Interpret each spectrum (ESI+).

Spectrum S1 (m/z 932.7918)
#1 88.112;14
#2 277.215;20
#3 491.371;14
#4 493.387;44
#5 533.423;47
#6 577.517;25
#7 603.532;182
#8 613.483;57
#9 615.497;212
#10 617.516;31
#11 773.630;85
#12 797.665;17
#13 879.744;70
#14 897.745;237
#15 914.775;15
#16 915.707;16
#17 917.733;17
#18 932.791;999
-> Composition C57H106NO8+; not identified further. Estimated probability 1.00. Retention time: 532 s.
Annotated peaks: 932.791 = C57H106NO8+ (precursor); 879.744 = C57H99O6+ loss of 2 H2O + NH3; 773.630 = C48H85O7+; 617.516 = C39H69O5+; 615.497 = C39H67O5+; 603.532 = C39H71O4+; 577.517 = C37H69O4+; 533.423 = C33H57O5+; 277.215 = C18H29O2+

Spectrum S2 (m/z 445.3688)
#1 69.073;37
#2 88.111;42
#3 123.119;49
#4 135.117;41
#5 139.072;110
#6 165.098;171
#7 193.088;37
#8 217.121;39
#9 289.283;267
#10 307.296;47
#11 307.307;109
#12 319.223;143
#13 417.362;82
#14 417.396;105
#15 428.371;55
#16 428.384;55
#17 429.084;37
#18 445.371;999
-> Best ion formula, uncertain: C29H49O3+. The call may need more than this one scan. Retention time: 534 s.

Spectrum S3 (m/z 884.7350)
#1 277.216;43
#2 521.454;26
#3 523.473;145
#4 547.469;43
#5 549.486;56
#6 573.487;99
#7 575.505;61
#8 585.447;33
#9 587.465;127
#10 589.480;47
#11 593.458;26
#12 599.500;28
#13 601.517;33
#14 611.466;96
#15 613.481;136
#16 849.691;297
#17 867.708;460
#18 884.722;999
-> Likely formula C55H94O7 ([M+NH4]+, ion C55H98NO7+). Class: Glycerolipids. Estimated probability 0.95. Retention time: 535 s.
Annotated peaks: 867.708 = C55H95O7+ loss of NH3; 613.481 = C39H65O5+; 611.466 = C39H63O5+; 601.517 = C39H69O4+; 599.500 = C39H67O4+; 589.480 = C37H65O5+; 587.465 = C37H63O5+; 575.505 = C37H67O4+; 573.487 = C37H65O4+; 549.486 = C35H65O4+; 547.469 = C35H63O4+; 523.473 = C33H63O4+; 521.454 = C33H61O4+; 277.216 = C18H29O2+

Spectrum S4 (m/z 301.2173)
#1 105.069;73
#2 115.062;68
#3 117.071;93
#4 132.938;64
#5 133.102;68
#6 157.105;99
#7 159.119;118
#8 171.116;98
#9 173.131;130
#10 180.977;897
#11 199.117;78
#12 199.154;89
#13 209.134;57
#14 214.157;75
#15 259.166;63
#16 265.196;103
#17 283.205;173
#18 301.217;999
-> Composition C20H29O2+; not identified further. Retention time: 536 s.

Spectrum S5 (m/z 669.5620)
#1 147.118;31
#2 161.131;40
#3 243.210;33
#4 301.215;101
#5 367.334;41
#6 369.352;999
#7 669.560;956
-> Tentatively CC(C=CC1=C(C)CCCC1(C)C)=CC=CC(C)=CC(=O)OC1CCC2(C)C(=CCC3C2CCC2(C)C(C(C)CCCC(C)C)CCC32)C1 or a related isomer (C47H72O2, [M+H]+). Estimated probability 0.51. Retention time: 537 s.
Annotated peaks: 669.560 = C47H73O2+ (precursor); 369.352 = C27H45+; 301.215 = C20H29O2+
Candidates for C47H72O2 [M+H]+, with the chance of each: CC(C=CC1=C(C)CCCC1(C)C)=CC=CC(C)=CC(=O)OC1CCC2(C)C(=CCC3C2CCC2(C)C(C(C)CCCC(C)C)CCC32)C1 (26%); CC(C=CC1=C(C)CCCC1(C)C)=CC=CC(C)=CC(=O)OC1CCC2(C)C(=CCC3C4CC(C(C)CCCC(C)C)CC4(C)CCC32)C1 (11%); none of these (63%)

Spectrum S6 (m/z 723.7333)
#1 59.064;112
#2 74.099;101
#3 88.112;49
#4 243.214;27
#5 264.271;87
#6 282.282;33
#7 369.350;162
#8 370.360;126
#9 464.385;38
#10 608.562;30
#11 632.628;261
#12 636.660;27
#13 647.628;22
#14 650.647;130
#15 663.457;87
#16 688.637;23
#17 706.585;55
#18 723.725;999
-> Small ions: 88.112 C5H14N+. Tentative formulas, best first: C46H95N2O3+ (score 0.19, explains 36%). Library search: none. Retention time: 537 s.

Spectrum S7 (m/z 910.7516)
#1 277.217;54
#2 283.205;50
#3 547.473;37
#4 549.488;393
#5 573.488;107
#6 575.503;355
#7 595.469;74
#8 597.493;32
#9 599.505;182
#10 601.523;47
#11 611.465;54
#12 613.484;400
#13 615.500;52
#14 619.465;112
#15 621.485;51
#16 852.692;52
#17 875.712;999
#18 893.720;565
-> Likely formula C57H96O7 ([M+NH4]+, ion C57H100NO7+). Estimated probability 0.94. Retention time: 538 s.
Annotated peaks: 893.720 = C57H97O7+ loss of NH3; 875.712 = C57H95O6+ loss of H2O + NH3; 621.485 = C41H65O4+; 615.500 = C39H67O5+; 613.484 = C39H65O5+; 611.465 = C39H63O5+; 601.523 = C39H69O4+; 599.505 = C39H67O4+; 575.503 = C37H67O4+; 573.488 = C37H65O4+; 549.488 = C35H65O4+; 283.205 = C20H27O+; 277.217 = C18H29O2+

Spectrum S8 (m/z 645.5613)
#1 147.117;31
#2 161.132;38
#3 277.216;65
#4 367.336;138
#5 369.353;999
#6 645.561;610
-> Tentatively the lipid CE 18:4 (C45H72O2, [M+H]+). Estimated probability 0.60. Retention time: 544 s.
Annotated peaks: 645.561 = C45H73O2+ (precursor); 369.353 = C27H45+; 367.336 = C27H43+; 277.216 = C18H29O2+

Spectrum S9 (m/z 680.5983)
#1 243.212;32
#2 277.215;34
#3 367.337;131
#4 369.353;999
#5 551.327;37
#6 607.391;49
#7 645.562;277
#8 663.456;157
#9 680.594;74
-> Likely formula C45H74O3 ([M+NH4]+, ion C45H78NO3+). Class: Steroids and steroid derivatives. Estimated probability 0.99. Retention time: 544 s.
Annotated peaks: 680.594 = C45H78NO3+ (precursor); 645.562 = C45H73O2+ loss of H2O + NH3; 369.353 = C27H45+; 367.337 = C27H43+

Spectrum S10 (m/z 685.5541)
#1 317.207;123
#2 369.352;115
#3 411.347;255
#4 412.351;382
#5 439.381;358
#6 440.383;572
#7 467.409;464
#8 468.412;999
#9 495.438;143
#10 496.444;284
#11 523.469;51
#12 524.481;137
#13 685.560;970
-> Composition C45H74NaO3+; not identified further. Another ion of the same compound would help confirm this. Much of the strong signal is not assigned to this ion. Retention time: 544 s.

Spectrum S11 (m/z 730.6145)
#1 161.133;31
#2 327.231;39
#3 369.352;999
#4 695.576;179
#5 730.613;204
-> Probably CE 22:6;O, C49H76O3, as [M+NH4]+. Estimated probability 0.85. Retention time: 545 s.
Annotated peaks: 730.613 = C49H80NO3+ (precursor); 695.576 = C49H75O2+ loss of H2O + NH3; 369.352 = C27H45+

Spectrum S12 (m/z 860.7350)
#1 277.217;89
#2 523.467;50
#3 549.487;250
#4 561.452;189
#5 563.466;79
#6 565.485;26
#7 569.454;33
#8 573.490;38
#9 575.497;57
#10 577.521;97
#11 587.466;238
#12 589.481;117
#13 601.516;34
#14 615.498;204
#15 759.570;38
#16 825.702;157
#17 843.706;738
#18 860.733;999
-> Best ion formula, uncertain: C53H98NO7+. Retention time: 545 s.
Annotated peaks: 860.733 = C53H98NO7+ (precursor); 843.706 = C53H95O7+ loss of NH3; 825.702 = C53H93O6+ loss of H2O + NH3; 615.498 = C39H67O5+; 601.516 = C39H69O4+; 589.481 = C37H65O5+; 587.466 = C37H63O5+; 577.521 = C37H69O4+; 573.490 = C37H65O4+; 563.466 = C35H63O5+; 561.452 = C35H61O5+; 549.487 = C35H65O4+; 277.217 = C18H29O2+

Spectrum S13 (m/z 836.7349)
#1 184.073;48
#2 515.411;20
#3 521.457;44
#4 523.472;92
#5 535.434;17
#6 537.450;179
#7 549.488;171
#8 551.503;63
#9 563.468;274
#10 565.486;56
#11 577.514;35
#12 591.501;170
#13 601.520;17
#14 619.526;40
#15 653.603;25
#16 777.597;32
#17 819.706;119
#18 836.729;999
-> Likely formula C51H94O7 ([M+NH4]+, ion C51H98NO7+). Estimated probability 0.96. Retention time: 553 s.
Annotated peaks: 836.729 = C51H98NO7+ (precursor); 819.706 = C51H95O7+ loss of NH3; 591.501 = C37H67O5+; 565.486 = C35H65O5+; 563.468 = C35H63O5+; 551.503 = C35H67O4+; 549.488 = C35H65O4+; 537.450 = C33H61O5+; 535.434 = C33H59O5+; 523.472 = C33H63O4+; 521.457 = C33H61O4+; 184.073 = C9H12O4+•

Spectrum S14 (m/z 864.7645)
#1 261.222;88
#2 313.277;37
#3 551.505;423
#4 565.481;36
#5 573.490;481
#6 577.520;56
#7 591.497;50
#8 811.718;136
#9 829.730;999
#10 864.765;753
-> Likely formula C53H98O7 ([M+NH4]+, ion C53H102NO7+). Estimated probability 0.81. Retention time: 556 s.
Annotated peaks: 864.765 = C53H102NO7+ (precursor); 829.730 = C53H97O6+ loss of H2O + NH3; 811.718 = C53H95O5+ loss of 2 H2O + NH3; 591.497 = C37H67O5+; 577.520 = C37H69O4+; 551.505 = C35H67O4+; 261.222 = C18H29O+

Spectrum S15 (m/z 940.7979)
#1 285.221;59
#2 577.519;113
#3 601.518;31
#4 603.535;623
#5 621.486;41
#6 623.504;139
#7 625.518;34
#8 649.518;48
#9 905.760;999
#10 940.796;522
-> Best ion formula, uncertain: C59H106NO7+. Retention time: 563 s.
Annotated peaks: 940.796 = C59H106NO7+ (precursor); 905.760 = C59H101O6+ loss of H2O + NH3; 623.504 = C41H67O4+; 603.535 = C39H71O4+; 577.519 = C37H69O4+; 285.221 = C20H29O+

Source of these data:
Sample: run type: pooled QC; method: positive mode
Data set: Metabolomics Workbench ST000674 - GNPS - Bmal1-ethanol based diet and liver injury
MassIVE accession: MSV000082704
